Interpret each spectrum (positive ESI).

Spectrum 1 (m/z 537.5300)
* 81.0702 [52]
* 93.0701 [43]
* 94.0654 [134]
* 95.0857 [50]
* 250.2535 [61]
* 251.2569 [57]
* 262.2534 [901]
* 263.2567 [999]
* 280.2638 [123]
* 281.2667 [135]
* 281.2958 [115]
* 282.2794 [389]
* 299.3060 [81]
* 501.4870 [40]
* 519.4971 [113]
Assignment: Low-mass fragments fit 95.0857 C7H11+, 94.0654 C6H8N+, 81.0702 C6H9+. Retention time: 13.1 min.

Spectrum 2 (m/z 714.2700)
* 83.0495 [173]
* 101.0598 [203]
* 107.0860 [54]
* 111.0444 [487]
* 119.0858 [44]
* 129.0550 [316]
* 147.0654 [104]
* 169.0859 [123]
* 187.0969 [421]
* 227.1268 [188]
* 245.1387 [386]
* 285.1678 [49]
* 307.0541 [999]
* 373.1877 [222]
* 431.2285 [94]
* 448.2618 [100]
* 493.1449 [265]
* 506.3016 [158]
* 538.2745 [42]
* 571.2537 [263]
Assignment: Low-mass fragments fit 147.0654 C6H11O4+, 129.0550 C6H9O3+, 111.0444 C6H7O2+, 107.0860 C8H11+, 101.0598 C5H9O2+, 83.0495 C5H7O+. Retention time: 10.1 min.

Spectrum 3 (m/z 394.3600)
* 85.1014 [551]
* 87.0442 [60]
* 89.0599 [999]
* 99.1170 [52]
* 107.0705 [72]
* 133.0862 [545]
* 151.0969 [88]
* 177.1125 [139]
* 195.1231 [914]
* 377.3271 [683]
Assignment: Low-mass fragments fit 151.0969 C6H15O4+, 133.0862 C6H13O3+, 107.0705 C4H11O3+, 99.1170 C7H15+, 89.0599 C4H9O2+, 87.0442 C4H7O2+, 85.1014 C6H13+. Possible markers: 133.0862 (polyethylene glycol unit), 89.0599 (polyethylene glycol unit). Retention time: 10.8 min.

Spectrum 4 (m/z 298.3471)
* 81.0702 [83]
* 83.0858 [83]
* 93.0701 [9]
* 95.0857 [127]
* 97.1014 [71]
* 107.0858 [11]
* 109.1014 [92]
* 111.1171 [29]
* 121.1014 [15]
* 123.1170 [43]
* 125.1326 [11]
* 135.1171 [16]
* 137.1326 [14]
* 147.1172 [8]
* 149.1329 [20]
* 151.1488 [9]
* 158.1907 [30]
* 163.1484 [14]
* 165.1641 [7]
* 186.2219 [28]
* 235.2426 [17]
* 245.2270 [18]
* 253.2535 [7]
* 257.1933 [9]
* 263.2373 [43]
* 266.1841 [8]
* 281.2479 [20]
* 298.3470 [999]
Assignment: Tentative composition C20H44N+. Retention time: 10.3 min.

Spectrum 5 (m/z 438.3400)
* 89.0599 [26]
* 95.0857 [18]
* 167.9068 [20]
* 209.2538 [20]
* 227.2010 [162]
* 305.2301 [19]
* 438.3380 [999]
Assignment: Low-mass fragments fit 95.0857 C7H11+, 89.0599 C4H9O2+. Possible markers: 89.0599 (polyethylene glycol unit). Retention time: 11.9 min.

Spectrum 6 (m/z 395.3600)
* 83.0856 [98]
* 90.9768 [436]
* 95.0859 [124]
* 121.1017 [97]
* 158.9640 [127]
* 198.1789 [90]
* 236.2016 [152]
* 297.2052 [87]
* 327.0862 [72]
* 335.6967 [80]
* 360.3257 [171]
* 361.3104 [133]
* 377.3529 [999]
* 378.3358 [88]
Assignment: Low-mass fragments fit 121.1017 C9H13+, 95.0859 C7H11+, 83.0856 C6H11+. Retention time: 12.4 min.

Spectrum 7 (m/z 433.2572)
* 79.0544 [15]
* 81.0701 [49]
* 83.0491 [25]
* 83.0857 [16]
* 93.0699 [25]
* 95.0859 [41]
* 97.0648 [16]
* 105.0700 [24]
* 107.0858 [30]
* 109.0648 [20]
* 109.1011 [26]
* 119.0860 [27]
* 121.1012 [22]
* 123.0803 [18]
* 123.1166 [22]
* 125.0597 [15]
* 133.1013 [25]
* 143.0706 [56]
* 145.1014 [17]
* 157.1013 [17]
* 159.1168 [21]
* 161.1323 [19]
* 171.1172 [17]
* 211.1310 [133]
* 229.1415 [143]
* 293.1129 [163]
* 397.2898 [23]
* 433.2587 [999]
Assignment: Tentative composition C23H38NaO6+. Another ion of the same compound would help confirm this. Retention time: 10.8 min.
Peak formulas, by exact mass: 79.0544 = C6H7+; 81.0701 = C6H9+; 83.0491 = C5H7O+; 83.0857 = C6H11+; 93.0699 = C7H9+; 95.0859 = C7H11+; 97.0648 = C6H9O+; 105.0700 = C8H9+; 107.0858 = C8H11+; 109.0648 = C7H9O+; 109.1011 = C8H13+; 119.0860 = C9H11+; 121.1012 = C9H13+; 123.0803 = C8H11O+; 123.1166 = C9H15+; 125.0597 = C7H9O2+; 133.1013 = C10H13+; 143.0706 = C7H11O3+; 145.1014 = C11H13+; 157.1013 = C12H13+; 159.1168 = C12H15+; 161.1323 = C12H17+; 171.1172 = C13H15+; 211.1310 = C10H20NaO3+; 229.1415 = C10H22NaO4+; 433.2587 = precursor

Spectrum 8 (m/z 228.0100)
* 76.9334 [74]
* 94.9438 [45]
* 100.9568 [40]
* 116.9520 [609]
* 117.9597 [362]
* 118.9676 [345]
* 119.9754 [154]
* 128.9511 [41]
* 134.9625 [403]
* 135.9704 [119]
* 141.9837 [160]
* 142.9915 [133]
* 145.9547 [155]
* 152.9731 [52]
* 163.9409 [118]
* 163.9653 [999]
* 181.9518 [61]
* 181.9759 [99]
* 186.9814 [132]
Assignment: Reads as inorganic or metal-containing ion. Retention time: 13.1 min.

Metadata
Source given for the study: environmental samples
MS platform: Q Exactive
Material: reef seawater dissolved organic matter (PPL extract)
Setting: coral reef, Moorea
Extract: solid-phase extraction (PPL)
Project: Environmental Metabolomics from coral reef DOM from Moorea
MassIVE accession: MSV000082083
